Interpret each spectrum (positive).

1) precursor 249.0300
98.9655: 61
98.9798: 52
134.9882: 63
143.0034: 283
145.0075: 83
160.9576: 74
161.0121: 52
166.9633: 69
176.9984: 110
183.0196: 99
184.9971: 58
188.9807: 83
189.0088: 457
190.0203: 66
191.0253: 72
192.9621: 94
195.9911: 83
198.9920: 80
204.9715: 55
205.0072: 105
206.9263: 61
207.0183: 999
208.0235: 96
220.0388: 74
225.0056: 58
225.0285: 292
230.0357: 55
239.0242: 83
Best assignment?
Ion formula probably C9H10N2NaO3S+. Observed at 2.7 min.
Peak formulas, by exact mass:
  134.9882 C5H4NaOS+
  143.0034 C5H5NO2S+•
  176.9984 C7H6NaO2S+
  183.0196 C5H8N2NaO2S+
  184.9971 C4H6N2NaO3S+
  189.0088 C7H6N2NaOS+
  207.0183 C7H8N2NaO2S+

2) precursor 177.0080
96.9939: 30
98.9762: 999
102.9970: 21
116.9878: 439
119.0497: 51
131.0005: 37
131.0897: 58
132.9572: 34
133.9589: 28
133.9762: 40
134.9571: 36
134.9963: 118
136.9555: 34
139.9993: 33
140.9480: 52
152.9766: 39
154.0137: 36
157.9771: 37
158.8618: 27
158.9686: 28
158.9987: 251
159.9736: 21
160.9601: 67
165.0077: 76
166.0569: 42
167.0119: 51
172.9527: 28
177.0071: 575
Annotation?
Reads as inorganic or metal-containing ion. Observed at 2.7 min.

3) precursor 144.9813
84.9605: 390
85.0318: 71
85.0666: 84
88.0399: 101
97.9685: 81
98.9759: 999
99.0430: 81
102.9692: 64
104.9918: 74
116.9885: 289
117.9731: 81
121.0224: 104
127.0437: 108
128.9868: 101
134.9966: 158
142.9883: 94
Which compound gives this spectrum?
Reads as inorganic or metal-containing ion. Observed at 2.8 min.

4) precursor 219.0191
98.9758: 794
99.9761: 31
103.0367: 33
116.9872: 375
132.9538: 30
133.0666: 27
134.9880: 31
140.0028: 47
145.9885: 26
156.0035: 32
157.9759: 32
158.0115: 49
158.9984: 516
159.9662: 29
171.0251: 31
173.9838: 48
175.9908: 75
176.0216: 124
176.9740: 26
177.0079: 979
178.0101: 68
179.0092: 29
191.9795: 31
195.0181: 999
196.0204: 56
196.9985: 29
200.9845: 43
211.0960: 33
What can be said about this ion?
Reads as metal adduct ion. Observed at 2.8 min.

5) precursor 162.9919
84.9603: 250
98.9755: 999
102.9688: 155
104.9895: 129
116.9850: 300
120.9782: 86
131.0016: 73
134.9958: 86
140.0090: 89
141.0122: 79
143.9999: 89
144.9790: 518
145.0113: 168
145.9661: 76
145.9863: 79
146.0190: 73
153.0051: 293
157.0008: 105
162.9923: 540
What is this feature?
Reads as inorganic or metal-containing ion. Observed at 2.7 min.

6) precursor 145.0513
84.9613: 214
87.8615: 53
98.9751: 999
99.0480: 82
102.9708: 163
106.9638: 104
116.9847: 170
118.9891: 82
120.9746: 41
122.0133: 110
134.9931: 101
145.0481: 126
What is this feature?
Reads as inorganic or metal-containing ion. Observed at 2.8 min.

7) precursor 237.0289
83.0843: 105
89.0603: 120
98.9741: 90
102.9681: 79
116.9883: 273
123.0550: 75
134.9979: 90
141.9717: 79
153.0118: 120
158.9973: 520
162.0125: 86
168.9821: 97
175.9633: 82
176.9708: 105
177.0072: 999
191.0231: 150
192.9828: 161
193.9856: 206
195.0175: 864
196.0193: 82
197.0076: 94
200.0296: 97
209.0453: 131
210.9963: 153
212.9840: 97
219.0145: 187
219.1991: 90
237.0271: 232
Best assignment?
Reads as metal adduct ion. A better scan would help confirm this. Observed at 2.6 min.

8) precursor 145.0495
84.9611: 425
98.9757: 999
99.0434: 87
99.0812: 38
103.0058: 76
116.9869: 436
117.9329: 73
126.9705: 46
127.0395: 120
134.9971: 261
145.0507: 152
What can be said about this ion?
Reads as inorganic or metal-containing ion. Observed at 2.7 min.

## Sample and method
MS platform: maXis
Run type: pooled QC
Dataset: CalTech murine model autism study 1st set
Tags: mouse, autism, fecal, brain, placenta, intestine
